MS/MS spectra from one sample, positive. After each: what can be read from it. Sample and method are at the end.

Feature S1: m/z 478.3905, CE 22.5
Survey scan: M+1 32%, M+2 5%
88.112	999	C5H14N+
91.235	71
102.128	37
Assignment: Ion formula C29H52NO4+; adduct and structure open. Confidence 0.97. Retention time: 12.0 min.

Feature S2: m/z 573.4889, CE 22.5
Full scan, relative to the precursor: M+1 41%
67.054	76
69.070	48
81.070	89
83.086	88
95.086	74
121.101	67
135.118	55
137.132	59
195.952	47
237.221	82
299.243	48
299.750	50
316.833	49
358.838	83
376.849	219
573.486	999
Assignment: Fragments with one fitting formula: 137.132 C10H17+, 121.101 C9H13+, 95.086 C7H11+, 83.086 C6H11+, 81.070 C6H9+, 69.070 C5H9+, 67.054 C5H7+. Retention time: 12.6 min.

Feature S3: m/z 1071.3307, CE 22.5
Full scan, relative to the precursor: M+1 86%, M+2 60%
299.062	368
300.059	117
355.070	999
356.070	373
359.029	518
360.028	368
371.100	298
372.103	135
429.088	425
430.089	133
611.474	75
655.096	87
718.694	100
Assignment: Reads as siloxane background ion. Confidence 0.95. Retention time: 11.5 min.

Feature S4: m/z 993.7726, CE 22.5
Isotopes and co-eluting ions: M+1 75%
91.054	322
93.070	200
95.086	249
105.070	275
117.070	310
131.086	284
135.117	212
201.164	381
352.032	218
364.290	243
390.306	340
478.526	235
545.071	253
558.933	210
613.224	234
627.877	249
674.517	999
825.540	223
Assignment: Fragments with one fitting formula: 135.117 C10H15+, 131.086 C10H11+, 117.070 C9H9+, 105.070 C8H9+, 95.086 C7H11+, 93.070 C7H9+, 91.054 C7H7+. Commonly read as 91.054 (benzyl or tropylium), though other structures fit. Retention time: 12.0 min.

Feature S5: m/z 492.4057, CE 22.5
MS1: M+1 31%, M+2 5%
60.081	17
88.112	26
102.128	999	C6H16N+
186.203	12
292.359	13
300.010	12
411.100	13
465.902	13
Assignment: Ion formula probably C30H54NO4+. Confidence 0.65. Retention time: 12.1 min.

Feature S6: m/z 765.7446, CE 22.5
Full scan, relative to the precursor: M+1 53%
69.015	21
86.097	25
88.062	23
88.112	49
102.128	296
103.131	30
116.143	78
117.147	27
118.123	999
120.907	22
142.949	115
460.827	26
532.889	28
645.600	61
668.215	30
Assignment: Fragments with one fitting formula: 118.123 C6H16NO+, 116.143 C7H18N+, 102.128 C6H16N+. Retention time: 11.4 min.

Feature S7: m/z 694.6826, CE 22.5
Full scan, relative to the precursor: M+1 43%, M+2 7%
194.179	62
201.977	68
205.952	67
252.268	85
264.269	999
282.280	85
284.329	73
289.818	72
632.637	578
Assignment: Tentative formulas, best first: C43H88N3O3+ (score 0.75, explains 71%). The first would be C43H87N3O3 as [M+H]+. If C43H88N3O3+: main product ions: 632.637 C42H82NO2+, 282.280 C18H36NO+, 264.269 C18H34N+, 252.268 C17H34N+. Retention time: 12.2 min.

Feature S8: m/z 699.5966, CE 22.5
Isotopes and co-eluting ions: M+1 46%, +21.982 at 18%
57.070	256	C4H9+
71.086	157	C5H11+
85.101	95	C6H13+
105.000	999	C3H5O2S+
111.116	82	C8H15+
404.846	131
429.301	126	C24H45O4S+
537.617	76
671.853	72
Assignment: Ion formula probably C42H83O5S+. Confidence 0.59. Retention time: 12.2 min.
Chance of each structure for C42H82O5S [M+H]+: 0.13 octadecyl 3-(3-octadecoxy-3-oxopropyl)sulfinylpropanoate, CCCCCCCCCCCCCCCCCCOC(=O)CCS(=O)CCC(=O)OCCCCCCCCCCCCCCCCCC; 0.04 CCCCCCCCCCCCCCCCCCOC(=O)CCSCCC(=O)OCCCCCCCCCCCCCCCCCCO (in silico); 0.04 CC(C)CCCCCCCCCCCCCCCOC(=O)CC[S+]([O-])CCC(=O)OCCCCCCCCCCCCCCCC(C)C (in silico); 0.79 other

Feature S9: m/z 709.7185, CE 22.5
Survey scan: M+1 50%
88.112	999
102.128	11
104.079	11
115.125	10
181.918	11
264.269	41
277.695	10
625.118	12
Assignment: Fragments with one fitting formula: 88.112 C5H14N+. Tentative formulas, best first: C45H93N2O3+ (score 0.34, explains 72%). Retention time: 11.4 min.

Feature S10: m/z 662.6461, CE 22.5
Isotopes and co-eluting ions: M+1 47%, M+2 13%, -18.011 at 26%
266.284	82	C18H36N+
278.259	15
278.284	999	C19H36N+
296.295	116	C19H38NO+
614.621	16
626.620	58	C43H80NO+ (2 H2O lost)
644.634	168	C43H82NO2+ (H2O lost)
Assignment: A weak lead: Cer 43:2;O2, C43H83NO3, [M+H]+. Confidence 0.52. Retention time: 11.6 min.

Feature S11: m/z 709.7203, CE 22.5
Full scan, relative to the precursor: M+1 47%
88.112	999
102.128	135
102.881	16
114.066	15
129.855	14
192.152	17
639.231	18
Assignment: Fragments with one fitting formula: 102.128 C6H16N+, 88.112 C5H14N+. Tentative formulas, best first: C45H93N2O3+ (score 0.14, explains 68%). Retention time: 10.9 min.

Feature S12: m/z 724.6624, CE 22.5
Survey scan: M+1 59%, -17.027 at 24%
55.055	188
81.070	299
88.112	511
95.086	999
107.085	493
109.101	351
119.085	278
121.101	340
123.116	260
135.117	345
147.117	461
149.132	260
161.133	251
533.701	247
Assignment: Tentative formulas, best first: C48H86NO3+ (score 0.89, explains 94%). If C48H86NO3+: fragments: 161.133 C12H17+, 149.132 C11H17+, 147.117 C11H15+, 135.117 C10H15+, 123.116 C9H15+, 121.101 C9H13+, 119.085 C9H11+, 109.101 C8H13+, 107.085 C8H11+, 95.086 C7H11+, 81.070 C6H9+, 55.055 C4H7+. Retention time: 12.0 min.

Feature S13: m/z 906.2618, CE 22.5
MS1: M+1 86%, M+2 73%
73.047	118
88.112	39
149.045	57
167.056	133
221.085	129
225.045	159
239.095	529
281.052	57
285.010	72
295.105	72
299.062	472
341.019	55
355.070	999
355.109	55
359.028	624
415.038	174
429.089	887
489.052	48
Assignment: Reads as siloxane background ion. Confidence 0.95. Retention time: 11.6 min.

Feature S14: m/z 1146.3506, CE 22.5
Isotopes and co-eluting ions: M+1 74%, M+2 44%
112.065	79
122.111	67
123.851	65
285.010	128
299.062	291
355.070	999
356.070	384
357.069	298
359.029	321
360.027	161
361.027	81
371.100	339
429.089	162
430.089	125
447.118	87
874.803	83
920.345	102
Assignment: Reads as siloxane background ion. Confidence 0.95. Retention time: 11.9 min.

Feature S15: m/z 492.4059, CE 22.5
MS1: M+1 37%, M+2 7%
60.081	12
88.112	22
102.128	999	C6H16N+
302.987	11
306.904	12
312.067	10
368.664	11
394.825	14
424.770	11
476.741	11
Assignment: Ion formula probably C30H54NO4+. Confidence 0.65. Retention time: 11.3 min.

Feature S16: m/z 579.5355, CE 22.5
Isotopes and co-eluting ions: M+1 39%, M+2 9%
57.070	210	C4H9+
67.054	31	C5H7+
71.086	176	C5H11+
83.086	67	C6H11+
95.085	205	C7H11+
97.101	69	C7H13+
109.101	70	C8H13+
110.123	35
142.861	40
170.976	44
239.238	89	C16H31O+
301.140	45
402.090	42
579.536	999	C37H71O4+ precursor
Assignment: C37H71O4+; most likely C37H72O5 as [M+H-H2O]+. No structure assigned. Confidence 0.79. Retention time: 11.2 min.

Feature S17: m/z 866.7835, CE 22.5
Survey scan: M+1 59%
88.113	39
91.084	37
128.160	44
132.023	40
315.072	47
331.823	47
355.356	44	C23H47O2+
549.488	999	C35H65O4+
551.506	62	C35H67O4+
575.503	629
577.518	941	C37H69O4+
839.155	53
Assignment: Ion formula probably C53H104NO7+. Confidence 0.81. Retention time: 12.7 min.

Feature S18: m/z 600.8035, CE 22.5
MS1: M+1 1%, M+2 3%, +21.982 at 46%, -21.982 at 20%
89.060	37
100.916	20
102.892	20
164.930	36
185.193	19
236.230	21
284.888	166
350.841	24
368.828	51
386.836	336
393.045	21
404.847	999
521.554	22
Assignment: Reads as inorganic or metal-containing ion. Confidence 0.80. Retention time: 12.1 min.

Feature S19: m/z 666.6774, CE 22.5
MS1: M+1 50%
88.112	39
99.041	37
146.932	36
221.009	41
280.302	42
298.311	143	C19H40NO+
316.322	43	C19H42NO2+
409.356	44
434.303	40
648.564	52
648.665	999	C43H86NO2+ (H2O lost)
Assignment: A weak lead: Cer 43:0;O2, C43H87NO3, [M+H]+. Confidence 0.61. Retention time: 12.6 min.

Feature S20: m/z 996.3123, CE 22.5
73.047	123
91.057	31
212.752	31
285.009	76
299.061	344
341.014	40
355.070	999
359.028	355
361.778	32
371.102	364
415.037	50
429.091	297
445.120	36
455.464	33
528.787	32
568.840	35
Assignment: Reads as siloxane background ion. Confidence 0.95. Retention time: 10.9 min.

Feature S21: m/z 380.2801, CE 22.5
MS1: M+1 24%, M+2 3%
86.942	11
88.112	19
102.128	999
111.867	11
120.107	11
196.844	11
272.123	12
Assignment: Fragments with one fitting formula: 102.128 C6H16N+. Tentative formulas, best first: C22H38NO4+ (score 0.70, explains 68%). The first would be C22H37NO4 as [M+H]+. Retention time: 12.1 min.

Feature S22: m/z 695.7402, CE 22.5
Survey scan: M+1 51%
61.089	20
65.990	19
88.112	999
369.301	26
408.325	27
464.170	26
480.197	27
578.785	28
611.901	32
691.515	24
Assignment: Fragments with one fitting formula: 88.112 C5H14N+. Tentative formulas, best first: C45H95N2O2+ (score 0.26, explains 48%). Retention time: 12.1 min.

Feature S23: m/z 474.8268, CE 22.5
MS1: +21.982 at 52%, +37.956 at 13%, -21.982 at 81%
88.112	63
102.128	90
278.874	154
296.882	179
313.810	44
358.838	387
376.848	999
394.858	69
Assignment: Reads as inorganic or metal-containing ion. Confidence 0.80. Retention time: 11.6 min.

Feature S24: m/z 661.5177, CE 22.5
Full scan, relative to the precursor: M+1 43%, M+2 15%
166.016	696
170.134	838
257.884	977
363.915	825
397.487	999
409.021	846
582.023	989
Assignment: Ion formula probably C39H74KO5+. This ion alone may not settle the call. Some main peaks are unassigned, so the spectrum may be mixed. Retention time: 11.3 min.

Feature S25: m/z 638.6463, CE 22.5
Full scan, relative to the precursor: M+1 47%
60.045	39
68.956	11
68.960	46
95.086	11
266.284	79	C18H36N+
270.279	20
284.295	183	C18H38NO+
302.306	75	C18H40NO2+
354.373	83	C23H48NO+
602.620	52
620.634	999	C41H82NO2+ (H2O lost)
638.646	86	C41H84NO3+ precursor
Assignment: Probably Cer 41:0;O2, C41H83NO3, as [M+H]+. Confidence 0.82. Retention time: 12.0 min.

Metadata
Organism: Homo sapiens
MS platform: Thermo Q Exactive Orbitrap
Treatment: untreated control
Time: 24 h
Strain: HepG2
Method: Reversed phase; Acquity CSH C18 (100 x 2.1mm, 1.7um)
Material: HepG2 cells
Dataset: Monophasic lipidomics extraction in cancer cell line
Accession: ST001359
